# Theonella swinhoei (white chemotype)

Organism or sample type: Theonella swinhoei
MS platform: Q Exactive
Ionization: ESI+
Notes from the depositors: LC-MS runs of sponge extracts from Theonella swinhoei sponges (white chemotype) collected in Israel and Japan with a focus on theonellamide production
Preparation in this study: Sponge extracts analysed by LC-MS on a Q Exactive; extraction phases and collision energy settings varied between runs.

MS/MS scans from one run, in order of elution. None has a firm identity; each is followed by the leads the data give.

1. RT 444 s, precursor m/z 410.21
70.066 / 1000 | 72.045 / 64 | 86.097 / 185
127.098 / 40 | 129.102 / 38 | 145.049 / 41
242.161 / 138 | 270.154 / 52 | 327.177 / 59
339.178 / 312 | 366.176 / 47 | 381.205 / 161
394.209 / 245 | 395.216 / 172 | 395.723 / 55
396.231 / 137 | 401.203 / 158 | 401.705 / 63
By mass alone: 86.097 C5H12N+, 72.045 C3H6NO+, 70.066 C4H8N+. Commonly read as 86.097 (leucine or isoleucine immonium), 70.066 (proline immonium), though other structures fit.

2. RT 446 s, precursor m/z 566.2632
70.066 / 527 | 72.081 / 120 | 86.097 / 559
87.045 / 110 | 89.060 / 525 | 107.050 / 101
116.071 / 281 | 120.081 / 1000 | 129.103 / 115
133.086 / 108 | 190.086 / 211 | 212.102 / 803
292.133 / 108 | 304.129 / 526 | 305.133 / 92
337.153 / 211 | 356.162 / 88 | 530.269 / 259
By mass alone: 129.103 C6H13N2O+, 120.081 C8H10N+, 116.071 C5H10NO2+, 107.050 C7H7O+, 89.060 C4H9O2+, 87.045 C4H7O2+, 86.097 C5H12N+, 72.081 C4H10N+, 70.066 C4H8N+. Commonly read as 120.081 (phenylalanine immonium), 89.060 (polyethylene glycol unit), 86.097 (leucine or isoleucine immonium), though other structures fit.

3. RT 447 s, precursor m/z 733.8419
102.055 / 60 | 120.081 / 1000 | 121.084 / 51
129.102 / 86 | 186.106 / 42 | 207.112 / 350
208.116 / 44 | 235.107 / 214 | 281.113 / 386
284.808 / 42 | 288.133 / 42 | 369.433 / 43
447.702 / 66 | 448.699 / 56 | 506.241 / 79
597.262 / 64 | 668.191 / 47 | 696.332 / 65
By mass alone: 120.081 C8H10N+, 102.055 C4H8NO2+. Commonly read as 120.081 (phenylalanine immonium), though other structures fit.

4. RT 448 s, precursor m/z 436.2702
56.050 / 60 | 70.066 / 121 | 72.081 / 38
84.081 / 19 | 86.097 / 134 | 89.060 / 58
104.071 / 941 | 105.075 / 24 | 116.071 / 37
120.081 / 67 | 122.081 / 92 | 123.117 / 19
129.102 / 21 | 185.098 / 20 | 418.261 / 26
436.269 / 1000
By mass alone: 122.081 C4H12NO3+, 120.081 C8H10N+, 104.071 C4H10NO2+, 89.060 C4H9O2+, 86.097 C5H12N+, 70.066 C4H8N+, 56.050 C3H6N+.

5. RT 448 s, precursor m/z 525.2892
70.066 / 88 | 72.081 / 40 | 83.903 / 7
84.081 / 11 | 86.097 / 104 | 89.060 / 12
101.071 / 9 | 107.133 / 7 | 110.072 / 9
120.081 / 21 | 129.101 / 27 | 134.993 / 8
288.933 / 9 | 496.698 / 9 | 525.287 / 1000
By mass alone: 120.081 C8H10N+, 110.072 C5H8N3+, 101.071 C4H9N2O+, 89.060 C4H9O2+, 86.097 C5H12N+, 84.081 C5H10N+, 72.081 C4H10N+, 70.066 C4H8N+. Commonly read as 120.081 (phenylalanine immonium), 86.097 (leucine or isoleucine immonium), 70.066 (proline immonium), though other structures fit.

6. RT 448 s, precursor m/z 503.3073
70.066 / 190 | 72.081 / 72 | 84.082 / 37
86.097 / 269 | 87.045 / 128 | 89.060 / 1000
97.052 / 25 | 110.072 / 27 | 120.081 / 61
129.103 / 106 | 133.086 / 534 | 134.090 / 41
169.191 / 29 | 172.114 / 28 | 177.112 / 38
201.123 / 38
By mass alone: 129.103 C6H13N2O+, 120.081 C8H10N+, 89.060 C4H9O2+, 87.045 C4H7O2+, 86.097 C5H12N+, 72.081 C4H10N+, 70.066 C4H8N+. Commonly read as 89.060 (polyethylene glycol unit), 86.097 (leucine or isoleucine immonium), 70.066 (proline immonium), though other structures fit.

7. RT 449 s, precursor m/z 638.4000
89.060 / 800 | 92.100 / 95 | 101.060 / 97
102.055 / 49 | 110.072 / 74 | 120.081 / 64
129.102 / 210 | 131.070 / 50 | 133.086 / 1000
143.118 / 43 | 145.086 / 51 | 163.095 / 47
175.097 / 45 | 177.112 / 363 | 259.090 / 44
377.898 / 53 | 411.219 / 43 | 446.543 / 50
By mass alone: 120.081 C8H10N+, 110.072 C5H8N3+, 101.060 C5H9O2+, 89.060 C4H9O2+. Commonly read as 89.060 (polyethylene glycol unit), though other structures fit.

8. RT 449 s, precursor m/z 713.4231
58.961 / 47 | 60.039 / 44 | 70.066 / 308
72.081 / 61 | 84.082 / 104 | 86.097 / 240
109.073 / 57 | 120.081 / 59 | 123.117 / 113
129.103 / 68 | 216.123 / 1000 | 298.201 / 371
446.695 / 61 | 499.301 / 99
By mass alone: 129.103 C6H13N2O+, 123.117 C9H15+, 120.081 C8H10N+, 86.097 C5H12N+, 84.082 C5H10N+, 72.081 C4H10N+. Commonly read as 86.097 (leucine or isoleucine immonium), though other structures fit.

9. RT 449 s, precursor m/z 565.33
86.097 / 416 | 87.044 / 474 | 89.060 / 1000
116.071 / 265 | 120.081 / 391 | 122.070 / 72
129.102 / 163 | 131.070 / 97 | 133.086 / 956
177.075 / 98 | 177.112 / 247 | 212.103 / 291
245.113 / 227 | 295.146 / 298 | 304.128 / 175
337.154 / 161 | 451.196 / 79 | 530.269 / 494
By mass alone: 129.102 C6H13N2O+, 120.081 C8H10N+, 116.071 C5H10NO2+, 89.060 C4H9O2+, 87.044 C4H7O2+, 86.097 C5H12N+. Commonly read as 120.081 (phenylalanine immonium), 89.060 (polyethylene glycol unit), 86.097 (leucine or isoleucine immonium), though other structures fit.

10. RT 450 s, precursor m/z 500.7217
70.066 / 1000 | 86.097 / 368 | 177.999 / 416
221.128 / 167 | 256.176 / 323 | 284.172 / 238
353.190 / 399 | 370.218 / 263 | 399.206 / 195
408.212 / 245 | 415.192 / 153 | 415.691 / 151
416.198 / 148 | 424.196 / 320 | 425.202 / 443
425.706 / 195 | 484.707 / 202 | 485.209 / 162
By mass alone: 86.097 C5H12N+, 70.066 C4H8N+. Commonly read as 86.097 (leucine or isoleucine immonium), 70.066 (proline immonium), though other structures fit.

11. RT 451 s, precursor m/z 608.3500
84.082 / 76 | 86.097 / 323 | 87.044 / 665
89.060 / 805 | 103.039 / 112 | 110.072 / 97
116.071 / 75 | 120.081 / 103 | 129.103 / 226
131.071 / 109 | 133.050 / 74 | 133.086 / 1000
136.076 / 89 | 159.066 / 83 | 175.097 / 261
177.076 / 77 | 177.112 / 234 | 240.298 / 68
By mass alone: 159.066 C7H11O4+, 136.076 C8H10NO+, 131.071 C6H11O3+, 129.103 C6H13N2O+, 120.081 C8H10N+, 116.071 C5H10NO2+, 110.072 C5H8N3+, 103.039 C4H7O3+, 89.060 C4H9O2+, 87.044 C4H7O2+, 86.097 C5H12N+, 84.082 C5H10N+. Commonly read as 89.060 (polyethylene glycol unit), 86.097 (leucine or isoleucine immonium), though other structures fit.

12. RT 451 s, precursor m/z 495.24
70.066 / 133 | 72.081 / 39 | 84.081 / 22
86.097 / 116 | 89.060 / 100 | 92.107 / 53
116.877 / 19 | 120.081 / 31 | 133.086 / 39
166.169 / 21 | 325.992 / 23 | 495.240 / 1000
By mass alone: 133.086 C6H13O3+, 120.081 C8H10N+, 89.060 C4H9O2+, 86.097 C5H12N+, 84.081 C5H10N+, 72.081 C4H10N+, 70.066 C4H8N+. Commonly read as 133.086 (polyethylene glycol unit), 120.081 (phenylalanine immonium), 89.060 (polyethylene glycol unit), though other structures fit.

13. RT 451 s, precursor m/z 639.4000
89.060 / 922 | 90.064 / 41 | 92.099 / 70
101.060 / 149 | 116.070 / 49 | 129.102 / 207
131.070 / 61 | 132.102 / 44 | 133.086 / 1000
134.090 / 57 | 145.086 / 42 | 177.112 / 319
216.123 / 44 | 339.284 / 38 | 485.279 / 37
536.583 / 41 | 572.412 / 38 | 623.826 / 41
By mass alone: 129.102 C6H13N2O+, 101.060 C5H9O2+, 89.060 C4H9O2+. Commonly read as 89.060 (polyethylene glycol unit), though other structures fit.

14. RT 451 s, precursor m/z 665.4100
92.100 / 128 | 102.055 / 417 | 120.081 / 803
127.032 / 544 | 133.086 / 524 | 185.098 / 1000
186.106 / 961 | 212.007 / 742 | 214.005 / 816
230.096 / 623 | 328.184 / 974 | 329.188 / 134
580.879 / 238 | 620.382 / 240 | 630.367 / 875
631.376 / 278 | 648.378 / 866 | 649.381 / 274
By mass alone: 120.081 C8H10N+, 102.055 C4H8NO2+. Commonly read as 120.081 (phenylalanine immonium), though other structures fit.

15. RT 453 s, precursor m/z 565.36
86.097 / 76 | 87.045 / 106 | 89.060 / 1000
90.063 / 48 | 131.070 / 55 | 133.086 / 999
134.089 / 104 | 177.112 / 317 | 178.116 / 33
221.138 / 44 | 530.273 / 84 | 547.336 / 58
Likely dodecaethylene glycol, OCCOCCOCCOCCOCCOCCOCCOCCOCCOCCOCCOCCO (C24H50O13, [M+NH4]+). The selected precursor is its M+1 isotope peak.

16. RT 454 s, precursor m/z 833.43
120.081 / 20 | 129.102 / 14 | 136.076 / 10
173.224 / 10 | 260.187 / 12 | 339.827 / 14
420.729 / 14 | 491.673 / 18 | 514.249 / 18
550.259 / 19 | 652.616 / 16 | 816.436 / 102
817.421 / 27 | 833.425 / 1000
By mass alone: 136.076 C8H10NO+, 120.081 C8H10N+. Commonly read as 120.081 (phenylalanine immonium), though other structures fit.

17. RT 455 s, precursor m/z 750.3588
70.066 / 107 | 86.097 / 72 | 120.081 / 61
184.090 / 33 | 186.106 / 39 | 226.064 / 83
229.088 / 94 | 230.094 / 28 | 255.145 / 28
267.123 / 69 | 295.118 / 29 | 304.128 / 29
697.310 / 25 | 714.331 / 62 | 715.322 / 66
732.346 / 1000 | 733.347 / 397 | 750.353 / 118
By mass alone: 120.081 C8H10N+, 86.097 C5H12N+, 70.066 C4H8N+.

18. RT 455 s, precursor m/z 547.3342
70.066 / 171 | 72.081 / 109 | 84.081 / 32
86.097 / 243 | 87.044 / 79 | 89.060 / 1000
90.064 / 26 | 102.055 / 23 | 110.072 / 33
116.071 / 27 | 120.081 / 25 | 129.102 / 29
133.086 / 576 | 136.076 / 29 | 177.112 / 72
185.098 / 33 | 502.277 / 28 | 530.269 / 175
By mass alone: 89.060 C4H9O2+, 87.044 C4H7O2+, 86.097 C5H12N+, 72.081 C4H10N+, 70.066 C4H8N+. Commonly read as 89.060 (polyethylene glycol unit), 86.097 (leucine or isoleucine immonium), 70.066 (proline immonium), though other structures fit.

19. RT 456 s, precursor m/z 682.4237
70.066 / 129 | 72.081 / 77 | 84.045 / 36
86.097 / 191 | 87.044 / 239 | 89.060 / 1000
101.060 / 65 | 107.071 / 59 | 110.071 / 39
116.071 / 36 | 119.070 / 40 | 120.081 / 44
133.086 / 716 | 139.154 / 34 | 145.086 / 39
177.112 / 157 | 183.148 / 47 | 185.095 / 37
By mass alone: 107.071 C4H11O3+, 101.060 C5H9O2+, 89.060 C4H9O2+, 87.044 C4H7O2+, 86.097 C5H12N+, 72.081 C4H10N+, 70.066 C4H8N+. Commonly read as 89.060 (polyethylene glycol unit), 86.097 (leucine or isoleucine immonium), though other structures fit.

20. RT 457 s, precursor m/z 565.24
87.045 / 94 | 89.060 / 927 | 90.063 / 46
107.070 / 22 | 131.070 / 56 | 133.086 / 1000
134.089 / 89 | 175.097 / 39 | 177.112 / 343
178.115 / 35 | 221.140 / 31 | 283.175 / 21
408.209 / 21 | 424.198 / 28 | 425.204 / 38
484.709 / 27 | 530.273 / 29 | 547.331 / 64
By mass alone: 89.060 C4H9O2+, 87.045 C4H7O2+. Commonly read as 89.060 (polyethylene glycol unit), though other structures fit.

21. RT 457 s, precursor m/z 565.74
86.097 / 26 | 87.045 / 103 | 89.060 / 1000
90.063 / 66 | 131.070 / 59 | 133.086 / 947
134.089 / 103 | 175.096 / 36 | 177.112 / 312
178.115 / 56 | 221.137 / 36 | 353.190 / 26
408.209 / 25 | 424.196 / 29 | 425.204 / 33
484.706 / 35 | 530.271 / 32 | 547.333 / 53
By mass alone: 89.060 C4H9O2+, 87.045 C4H7O2+. Commonly read as 89.060 (polyethylene glycol unit), though other structures fit.

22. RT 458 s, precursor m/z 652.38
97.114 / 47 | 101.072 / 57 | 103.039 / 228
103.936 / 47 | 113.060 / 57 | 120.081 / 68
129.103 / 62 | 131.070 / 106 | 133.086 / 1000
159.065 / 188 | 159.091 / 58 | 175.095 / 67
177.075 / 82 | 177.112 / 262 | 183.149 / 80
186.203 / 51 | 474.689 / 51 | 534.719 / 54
By mass alone: 129.103 C6H13N2O+, 120.081 C8H10N+, 113.060 C6H9O2+, 103.039 C4H7O3+, 101.072 C4H9N2O+.

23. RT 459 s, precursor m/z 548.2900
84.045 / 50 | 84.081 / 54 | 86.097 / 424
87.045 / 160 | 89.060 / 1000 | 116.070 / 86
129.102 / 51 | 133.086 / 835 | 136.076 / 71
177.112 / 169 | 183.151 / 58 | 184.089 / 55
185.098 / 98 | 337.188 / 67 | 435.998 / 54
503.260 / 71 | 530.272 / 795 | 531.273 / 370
By mass alone: 116.070 C5H10NO2+, 89.060 C4H9O2+, 87.045 C4H7O2+, 86.097 C5H12N+, 84.081 C5H10N+, 84.045 C4H6NO+. Commonly read as 89.060 (polyethylene glycol unit), 86.097 (leucine or isoleucine immonium), though other structures fit.

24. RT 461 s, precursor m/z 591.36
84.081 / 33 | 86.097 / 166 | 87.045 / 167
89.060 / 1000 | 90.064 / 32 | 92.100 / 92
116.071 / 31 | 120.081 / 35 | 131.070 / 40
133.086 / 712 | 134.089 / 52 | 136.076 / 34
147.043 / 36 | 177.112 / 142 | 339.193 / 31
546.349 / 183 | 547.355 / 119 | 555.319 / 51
By mass alone: 89.060 C4H9O2+, 87.045 C4H7O2+, 86.097 C5H12N+. Commonly read as 89.060 (polyethylene glycol unit), 86.097 (leucine or isoleucine immonium), though other structures fit.

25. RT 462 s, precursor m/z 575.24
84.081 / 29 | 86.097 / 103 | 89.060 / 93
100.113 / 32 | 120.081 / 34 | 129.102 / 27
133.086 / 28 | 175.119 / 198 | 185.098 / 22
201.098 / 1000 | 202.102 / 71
By mass alone: 89.060 C4H9O2+, 86.097 C5H12N+.
